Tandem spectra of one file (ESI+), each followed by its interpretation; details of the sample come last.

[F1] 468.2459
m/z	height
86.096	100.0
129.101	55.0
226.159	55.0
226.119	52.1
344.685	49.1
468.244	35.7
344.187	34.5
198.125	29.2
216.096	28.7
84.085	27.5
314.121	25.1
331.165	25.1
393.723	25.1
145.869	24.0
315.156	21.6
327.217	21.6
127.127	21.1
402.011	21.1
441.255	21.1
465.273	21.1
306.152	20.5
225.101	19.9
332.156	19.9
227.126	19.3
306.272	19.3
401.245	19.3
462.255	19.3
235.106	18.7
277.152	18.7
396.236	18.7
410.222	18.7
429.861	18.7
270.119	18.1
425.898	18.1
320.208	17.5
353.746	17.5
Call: Unknown. tR 4.0 min.

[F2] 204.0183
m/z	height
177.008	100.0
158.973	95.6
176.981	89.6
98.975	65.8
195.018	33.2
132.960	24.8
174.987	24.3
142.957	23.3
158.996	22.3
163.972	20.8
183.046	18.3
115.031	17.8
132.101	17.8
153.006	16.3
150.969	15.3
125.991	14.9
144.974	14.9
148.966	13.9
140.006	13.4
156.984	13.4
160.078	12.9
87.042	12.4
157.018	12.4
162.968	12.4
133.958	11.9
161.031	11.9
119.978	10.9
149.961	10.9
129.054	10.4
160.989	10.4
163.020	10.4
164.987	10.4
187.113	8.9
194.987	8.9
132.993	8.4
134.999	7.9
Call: Mass differences fit HCN to 177.008, CH3NO to 158.996. tR 1.6 min.

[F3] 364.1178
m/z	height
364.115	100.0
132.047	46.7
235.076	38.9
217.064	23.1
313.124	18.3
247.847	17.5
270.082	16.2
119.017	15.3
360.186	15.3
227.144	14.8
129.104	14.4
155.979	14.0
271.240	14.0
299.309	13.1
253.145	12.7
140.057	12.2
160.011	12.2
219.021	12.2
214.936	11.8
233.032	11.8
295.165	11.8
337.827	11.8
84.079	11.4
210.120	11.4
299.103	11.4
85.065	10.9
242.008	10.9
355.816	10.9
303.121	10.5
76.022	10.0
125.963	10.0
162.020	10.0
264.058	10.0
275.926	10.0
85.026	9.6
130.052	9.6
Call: Mass differences fit C5H7NO3 to 235.076. tR 3.2 min.

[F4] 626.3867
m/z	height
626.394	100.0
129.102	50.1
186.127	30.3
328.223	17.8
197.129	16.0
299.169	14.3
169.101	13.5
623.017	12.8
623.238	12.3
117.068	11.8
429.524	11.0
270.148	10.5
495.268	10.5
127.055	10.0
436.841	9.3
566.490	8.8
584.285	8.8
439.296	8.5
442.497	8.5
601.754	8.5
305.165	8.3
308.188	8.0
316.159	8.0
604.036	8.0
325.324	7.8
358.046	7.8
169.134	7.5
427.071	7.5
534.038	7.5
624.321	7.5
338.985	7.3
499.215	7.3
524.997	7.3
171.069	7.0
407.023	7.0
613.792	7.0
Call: No confident match or formula. tR 4.2 min.

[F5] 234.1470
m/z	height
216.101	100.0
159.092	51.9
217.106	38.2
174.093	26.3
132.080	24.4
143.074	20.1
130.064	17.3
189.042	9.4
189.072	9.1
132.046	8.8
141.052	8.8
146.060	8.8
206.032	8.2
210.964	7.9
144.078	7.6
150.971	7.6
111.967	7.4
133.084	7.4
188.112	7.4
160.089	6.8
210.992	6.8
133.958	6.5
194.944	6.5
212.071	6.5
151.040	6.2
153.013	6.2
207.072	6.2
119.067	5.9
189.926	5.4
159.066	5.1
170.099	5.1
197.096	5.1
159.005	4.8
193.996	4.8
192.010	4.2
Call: Best ion formula, uncertain: C14H20NO2+. The call may need more than this one scan. Much of the strong signal is not assigned to this ion. tR 4.3 min.

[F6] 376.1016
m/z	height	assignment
136.061	100.0
376.106	45.0
201.135	15.2
247.937	13.8
317.179	12.4
135.001	12.1
252.937	11.3
173.984	11.0
365.208	11.0
247.041	10.6
368.973	10.3
137.053	9.6
316.998	9.6
84.043	9.2
130.108	9.2
175.017	9.2
178.074	9.2
272.858	9.2
334.853	9.2
262.137	8.9
332.878	8.9
262.977	8.2
329.047	8.2
373.698	8.2
225.936	7.8
274.977	7.8
304.216	7.8
374.292	7.8
201.854	7.4
281.114	7.4
255.997	7.1
360.142	7.1
119.032	6.7
353.179	6.7
216.097	6.4	C8H14N3O4+
237.055	6.0
Call: C12H19N5O7P+; most likely C12H18N5O7P as [M+H]+. No structure assigned. Likely class: Purine nucleotides. This scan alone may not settle the call. Confidence 0.90. tR 3.0 min.
Structure candidates for C12H18N5O7P [M+H]+, most likely first: CCOP(=O)(O)OCC1OC(n2cnc3c(N)ncnc32)C(O)C1O 0.21; other 0.79

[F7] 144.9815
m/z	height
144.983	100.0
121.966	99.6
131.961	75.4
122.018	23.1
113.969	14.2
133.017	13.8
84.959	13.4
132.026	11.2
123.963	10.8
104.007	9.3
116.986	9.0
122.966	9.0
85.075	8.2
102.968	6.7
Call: Likely inorganic or metal-containing ion. Confidence 0.80. tR 3.6 min.

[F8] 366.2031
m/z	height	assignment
261.160	100.0	C15H21N2O2+
120.080	82.1	C8H10N+
262.164	44.2
366.205	41.2	C18H28N3O5+ (precursor)
233.166	36.5
253.118	35.9	C12H17N2O4+
319.138	23.9
86.097	17.5	C5H12N+
129.105	14.3
217.119	12.5	C9H17N2O4+
234.161	10.6	C15H22O2+•
348.201	9.0
354.215	9.0
251.235	8.8
190.120	8.4
349.197	8.4
364.194	8.4
364.691	7.4
292.116	7.2	C15H18NO5+
81.033	6.6	C5H5O+
357.662	6.6
314.013	6.4
169.917	6.2
173.093	6.2	C7H13N2O3+
163.021	6.0
302.060	6.0
353.838	6.0
141.020	5.8
206.081	5.6	C11H12NO3+
270.184	5.6
312.121	5.6
141.123	5.4
348.895	5.4
160.073	5.2
308.102	5.0
342.029	5.0
Call: Best ion formula, uncertain: C18H28N3O5+. Confidence 0.59. tR 3.7 min.
Structure candidates for C18H27N3O5 [M+H]+, most likely first: Phe-Leu-Ser, CC(C)CC(NC(=O)C(N)Cc1ccccc1)C(=O)NC(CO)C(=O)O 0.14; Phe-Ile-Ser, CCC(C)C(NC(=O)C(N)Cc1ccccc1)C(=O)NC(CO)C(=O)O 0.12; Leu-Phe-Ser, CC(C)CC(N)C(=O)NC(Cc1ccccc1)C(=O)NC(CO)C(=O)O 0.12; Ile-Phe-Ser, CCC(C)C(N)C(=O)NC(Cc1ccccc1)C(=O)NC(CO)C(=O)O 0.07; other 0.55

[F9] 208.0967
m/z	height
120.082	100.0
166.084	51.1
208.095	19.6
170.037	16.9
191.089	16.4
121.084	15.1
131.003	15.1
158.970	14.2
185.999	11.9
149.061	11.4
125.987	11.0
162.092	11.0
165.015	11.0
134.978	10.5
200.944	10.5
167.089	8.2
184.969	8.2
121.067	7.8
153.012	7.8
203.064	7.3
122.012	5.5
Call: C11H14NO3+; most likely C11H13NO3 as [M+H]+. No structure assigned. tR 4.2 min.

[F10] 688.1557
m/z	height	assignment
261.128	100.0
688.154	72.8
262.130	20.6
132.048	15.1	C5H10NOS+
136.058	13.0
348.075	11.4
516.089	10.9
500.547	8.6
263.128	7.6
349.067	7.6
512.569	7.4
686.152	7.2
651.859	6.2
595.981	6.0
401.964	5.8
402.005	5.6
567.987	5.6
603.818	5.6
684.770	5.6
632.643	5.4
184.092	5.3
212.035	5.3
543.542	5.3
129.099	5.1
246.057	4.9
478.189	4.9
165.920	4.7
251.157	4.7
669.428	4.7
225.068	4.6
606.192	4.6
290.040	4.4
313.058	4.4
421.962	4.4
499.546	4.4
257.126	4.2
Call: Tentatively 3'-Dephosphocoenzyme A, CC(C)(COP(=O)(O)OP(=O)(O)OCC1OC(n2cnc3c(N)ncnc32)C(O)C1O)C(O)C(=O)NCCC(=O)NCCS (C21H35N7O13P2S, [M+H]+). Likely class: Purine nucleotides. Confidence 0.58. tR 3.3 min.
Structure candidates for C21H35N7O13P2S [M+H]+, most likely first: 3'-Dephosphocoenzyme A, CC(C)(COP(=O)(O)OP(=O)(O)OCC1OC(n2cnc3c(N)ncnc32)C(O)C1O)C(O)C(=O)NCCC(=O)NCCS 0.58; other 0.42

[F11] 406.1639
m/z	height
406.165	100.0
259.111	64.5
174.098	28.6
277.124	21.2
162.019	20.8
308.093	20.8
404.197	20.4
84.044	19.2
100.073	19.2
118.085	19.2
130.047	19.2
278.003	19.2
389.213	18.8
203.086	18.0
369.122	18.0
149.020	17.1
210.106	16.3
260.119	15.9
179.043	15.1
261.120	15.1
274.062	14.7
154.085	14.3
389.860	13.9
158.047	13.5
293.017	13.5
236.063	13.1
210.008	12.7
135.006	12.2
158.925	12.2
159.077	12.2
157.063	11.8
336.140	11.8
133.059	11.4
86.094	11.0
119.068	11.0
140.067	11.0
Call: Unknown. tR 3.8 min.

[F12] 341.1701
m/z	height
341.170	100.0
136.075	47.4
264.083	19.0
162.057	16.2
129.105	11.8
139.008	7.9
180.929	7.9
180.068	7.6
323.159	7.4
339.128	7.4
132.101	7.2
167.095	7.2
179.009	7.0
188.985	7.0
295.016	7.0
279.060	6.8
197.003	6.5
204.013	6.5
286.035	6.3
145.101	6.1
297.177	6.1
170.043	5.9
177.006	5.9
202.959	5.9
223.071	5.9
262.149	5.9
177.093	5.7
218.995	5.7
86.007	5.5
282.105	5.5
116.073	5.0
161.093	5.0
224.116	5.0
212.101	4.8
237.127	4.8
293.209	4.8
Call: Mass differences fit H2O to 323.159. tR 3.8 min.

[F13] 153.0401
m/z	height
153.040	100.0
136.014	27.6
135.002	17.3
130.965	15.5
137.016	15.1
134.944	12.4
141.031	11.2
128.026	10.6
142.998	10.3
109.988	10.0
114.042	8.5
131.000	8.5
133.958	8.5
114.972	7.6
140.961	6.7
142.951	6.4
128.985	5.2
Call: C5H5N4O2+; most likely C5H4N4O2 as [M+H]+. No structure assigned. tR 1.7 min.

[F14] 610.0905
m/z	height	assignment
610.087	100.0	C17H27N5NaO14P2+ (precursor)
136.062	49.2
250.095	49.2
200.932	39.7
296.954	28.7
361.005	23.4
97.027	16.1	C5H5O2+
444.480	12.4
216.985	12.1
314.959	11.6
450.026	11.3
508.488	9.7
388.042	8.4
517.448	8.4
564.051	8.2	C15H21N5NaO13P2+
282.039	7.9
469.033	7.9
370.033	7.6
216.964	7.4
428.982	7.4
374.773	7.1
427.994	7.1
475.045	7.1
607.557	7.1
608.074	7.1
607.106	6.6
281.043	6.3
521.048	6.3
488.949	6.1
98.030	5.8
158.042	5.8	C4H9NNaO4+
447.979	5.8
546.946	5.8
119.034	5.5
165.055	5.5
288.927	5.5
Call: Best ion formula, uncertain: C17H27N5NaO14P2+. This scan alone may not settle the call. Confidence 0.76. tR 1.3 min.
Structure candidates for C17H27N5O14P2 [M+Na]+, most likely first: Nc1ncnc2c1ncn2C1OC(COP(=O)(O)CP(=O)(O)OC2OC(CO)C(O)C(O)C2O)C(O)C1O 0.16; Nc1ncnc2c1ncn2C1OC(COP(=O)(O)OP(=O)(O)OC2CC(CO)C(O)C(O)C2O)C(O)C1O 0.04; CC1CC(OP(=O)(O)OP(=O)(O)OCC2OC(n3cnc4c(=O)[nH]c(N)nc43)C(O)C2O)C(O)C(O)C1O 0.04; other 0.76

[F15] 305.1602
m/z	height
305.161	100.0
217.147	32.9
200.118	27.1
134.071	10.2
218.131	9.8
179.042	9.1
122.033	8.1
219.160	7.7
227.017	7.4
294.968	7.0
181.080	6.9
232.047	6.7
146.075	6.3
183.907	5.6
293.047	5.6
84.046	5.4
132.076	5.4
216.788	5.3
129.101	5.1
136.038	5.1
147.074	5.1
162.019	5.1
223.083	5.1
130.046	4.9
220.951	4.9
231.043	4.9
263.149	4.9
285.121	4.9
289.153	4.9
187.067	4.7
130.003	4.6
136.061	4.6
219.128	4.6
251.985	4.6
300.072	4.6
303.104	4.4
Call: Ranked ion formulas (unconfirmed): C15H21N4O3+ (47% of fragment height). The first would be C15H20N4O3 as [M+H]+. Assuming C15H21N4O3+: main product ions: 263.149 C13H19N4O2+, 223.083 C9H11N4O3+, 219.160 C12H19N4+, 200.118 C12H14N3+, 136.038 C7H6NO2+, 134.071 C7H8N3+, 132.076 C4H10N3O2+. Mass differences fit C2H2O to 263.149, C3H2O3 to 219.160. tR 3.7 min.

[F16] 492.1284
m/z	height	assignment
492.126	100.0	C18H26N3O11S+ (precursor)
179.048	96.5
308.091	78.9
162.021	59.2	C5H8NO3S+
185.045	38.3	C8H9O5+
157.013	36.4	C6H5O5+
76.021	35.1	C2H6NS+
363.083	30.1
130.047	22.0
417.097	16.3	C16H21N2O9S+
233.061	15.3	C4H13N2O9+
129.105	14.7
170.029	13.8	C3H8NO7+
142.032	13.2	C6H8NOS+
136.065	13.0
371.053	10.5	C14H15N2O8S+
144.008	9.6
138.998	9.4
112.041	8.6
364.089	8.6
208.118	8.2	C8H18NO5+
334.083	8.2
312.183	8.0
146.062	7.7	C6H12NOS+
489.274	7.5
171.154	7.3
439.750	7.3
168.015	6.9
415.269	6.9
412.913	6.7
157.098	6.5
296.846	6.5
461.762	6.5
468.956	6.5
79.011	6.3
252.047	6.3
Call: Best ion formula, uncertain: C18H26N3O11S+. Likely class: Carboxylic acids and derivatives. Confidence 0.57. tR 3.7 min.

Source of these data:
Organism: Mus musculus
Mass spectrometer: maXis
Preparation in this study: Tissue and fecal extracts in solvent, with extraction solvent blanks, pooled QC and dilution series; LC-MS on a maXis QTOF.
Title: CalTech murine model autism study
